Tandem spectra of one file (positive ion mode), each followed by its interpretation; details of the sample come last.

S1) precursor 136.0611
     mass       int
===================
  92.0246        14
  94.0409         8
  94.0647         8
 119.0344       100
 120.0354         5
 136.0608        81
Best ion formula, uncertain: C4H10NO4+. (p = 0.87). Observed at 14 s.
Peak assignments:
119.0344 C4H7O4+ (loss of NH3)
136.0608 C4H10NO4+ precursor

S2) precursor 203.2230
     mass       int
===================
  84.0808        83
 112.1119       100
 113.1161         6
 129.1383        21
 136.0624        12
Composition C10H27N4+; not identified further. Some main peaks are unassigned, so the spectrum may be mixed. Observed at 28 s.

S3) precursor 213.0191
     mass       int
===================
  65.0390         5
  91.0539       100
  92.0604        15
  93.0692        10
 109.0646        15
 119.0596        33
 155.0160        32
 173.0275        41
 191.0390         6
By mass alone: 93.0692 C7H9+. Observed at 49 s.

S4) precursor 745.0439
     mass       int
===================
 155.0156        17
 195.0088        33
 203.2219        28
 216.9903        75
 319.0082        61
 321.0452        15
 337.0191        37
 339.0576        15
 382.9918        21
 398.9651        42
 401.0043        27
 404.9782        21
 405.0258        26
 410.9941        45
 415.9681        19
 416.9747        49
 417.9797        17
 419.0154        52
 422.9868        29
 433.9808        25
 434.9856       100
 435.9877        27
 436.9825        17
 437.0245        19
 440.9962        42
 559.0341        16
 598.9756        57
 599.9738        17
Candidate ion formulas, none certain: C31H22O20P+, score 0.14. Observed at 50 s.

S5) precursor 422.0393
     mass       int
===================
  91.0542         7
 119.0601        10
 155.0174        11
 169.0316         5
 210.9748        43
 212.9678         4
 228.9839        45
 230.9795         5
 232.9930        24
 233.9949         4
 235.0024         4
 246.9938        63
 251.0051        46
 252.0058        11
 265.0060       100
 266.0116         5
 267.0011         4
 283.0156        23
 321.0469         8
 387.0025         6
By mass alone: 119.0601 C7H7N2+, 91.0542 C7H7+. Observed at 53 s.

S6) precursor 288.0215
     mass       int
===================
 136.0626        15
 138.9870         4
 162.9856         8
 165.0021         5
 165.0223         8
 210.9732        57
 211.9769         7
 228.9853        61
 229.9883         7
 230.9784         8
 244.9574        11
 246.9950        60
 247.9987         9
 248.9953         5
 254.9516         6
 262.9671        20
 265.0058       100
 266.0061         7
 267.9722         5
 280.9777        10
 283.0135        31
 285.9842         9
Reads as metal adduct ion. (p = 0.62). Observed at 54 s.

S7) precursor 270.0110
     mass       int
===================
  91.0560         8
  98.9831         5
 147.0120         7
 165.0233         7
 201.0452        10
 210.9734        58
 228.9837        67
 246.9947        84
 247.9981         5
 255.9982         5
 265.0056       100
Reads as metal adduct ion. (p = 0.77). Observed at 59 s.

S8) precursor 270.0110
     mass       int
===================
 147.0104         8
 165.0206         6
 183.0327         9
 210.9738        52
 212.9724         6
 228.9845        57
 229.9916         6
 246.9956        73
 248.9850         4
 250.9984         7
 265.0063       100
Reads as metal adduct ion. (p = 0.77). Observed at 60 s.

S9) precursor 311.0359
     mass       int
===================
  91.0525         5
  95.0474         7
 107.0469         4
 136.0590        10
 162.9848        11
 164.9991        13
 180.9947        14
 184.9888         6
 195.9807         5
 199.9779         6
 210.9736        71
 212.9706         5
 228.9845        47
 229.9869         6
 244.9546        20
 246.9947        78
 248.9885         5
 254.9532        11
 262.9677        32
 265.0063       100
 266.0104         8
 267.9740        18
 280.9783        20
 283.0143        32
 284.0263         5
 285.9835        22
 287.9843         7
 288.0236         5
Reads as metal adduct ion. (p = 0.55). Observed at 62 s.

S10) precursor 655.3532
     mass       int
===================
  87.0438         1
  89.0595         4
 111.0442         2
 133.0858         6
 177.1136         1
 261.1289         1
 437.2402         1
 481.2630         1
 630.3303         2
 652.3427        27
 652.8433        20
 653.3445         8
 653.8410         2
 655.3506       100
By mass alone: 89.0595 C4H9O2+, 87.0438 C4H7O2+. Observed at 239 s.

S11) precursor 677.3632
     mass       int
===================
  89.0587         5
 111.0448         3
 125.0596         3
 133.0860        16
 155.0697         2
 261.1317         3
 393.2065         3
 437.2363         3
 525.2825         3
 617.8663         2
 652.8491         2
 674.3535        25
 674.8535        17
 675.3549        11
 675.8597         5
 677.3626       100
By mass alone: 111.0448 C6H7O2+, 89.0587 C4H9O2+. Observed at 240 s.

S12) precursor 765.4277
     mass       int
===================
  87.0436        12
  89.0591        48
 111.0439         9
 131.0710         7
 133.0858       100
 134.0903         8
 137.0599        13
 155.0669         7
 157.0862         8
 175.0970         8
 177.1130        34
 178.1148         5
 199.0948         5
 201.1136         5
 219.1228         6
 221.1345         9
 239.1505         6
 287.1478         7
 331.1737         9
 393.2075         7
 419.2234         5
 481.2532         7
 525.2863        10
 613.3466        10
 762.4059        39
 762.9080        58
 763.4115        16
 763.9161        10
By mass alone: 157.0862 C8H13O3+, 131.0710 C6H11O3+, 89.0591 C4H9O2+, 87.0436 C4H7O2+. Observed at 251 s.

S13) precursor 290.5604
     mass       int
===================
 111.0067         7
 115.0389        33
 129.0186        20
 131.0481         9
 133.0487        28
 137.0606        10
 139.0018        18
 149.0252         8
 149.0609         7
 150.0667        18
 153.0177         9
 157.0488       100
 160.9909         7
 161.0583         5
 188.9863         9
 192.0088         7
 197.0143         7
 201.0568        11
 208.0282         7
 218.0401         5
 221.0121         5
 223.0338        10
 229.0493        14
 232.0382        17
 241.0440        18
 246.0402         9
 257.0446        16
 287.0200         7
Unknown. Observed at 270 s.

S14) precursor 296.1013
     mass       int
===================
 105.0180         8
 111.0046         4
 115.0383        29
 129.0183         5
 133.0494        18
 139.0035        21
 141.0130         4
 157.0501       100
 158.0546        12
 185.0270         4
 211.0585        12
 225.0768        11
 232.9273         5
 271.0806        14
By mass alone: 115.0383 C5H7O3+, 105.0180 C3H5O4+. Observed at 286 s.

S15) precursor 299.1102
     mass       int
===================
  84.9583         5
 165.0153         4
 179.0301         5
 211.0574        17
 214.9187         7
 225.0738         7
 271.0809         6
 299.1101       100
[M+Na]+ of C12H20O7, probably Triethyl citrate, CCOC(=O)CC(O)(CC(=O)OCC)C(=O)OCC. Another ion of the same compound would help confirm this. (p = 0.88). Observed at 296 s.
Peak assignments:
165.0153 C6H6NaO4+
211.0574 C8H12NaO5+ (loss of C4H8O2)
225.0738 C9H14NaO5+ (loss of C3H6O2)
299.1101 C12H20NaO7+ precursor

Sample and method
Sample origin: Acinonyx jubatus
Instrument: maXis
Preparation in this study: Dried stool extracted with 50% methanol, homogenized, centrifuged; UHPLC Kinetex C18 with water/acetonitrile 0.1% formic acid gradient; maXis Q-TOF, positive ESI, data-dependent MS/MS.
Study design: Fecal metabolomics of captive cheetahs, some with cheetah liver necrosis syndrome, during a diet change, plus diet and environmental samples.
Material: denamarin
Study: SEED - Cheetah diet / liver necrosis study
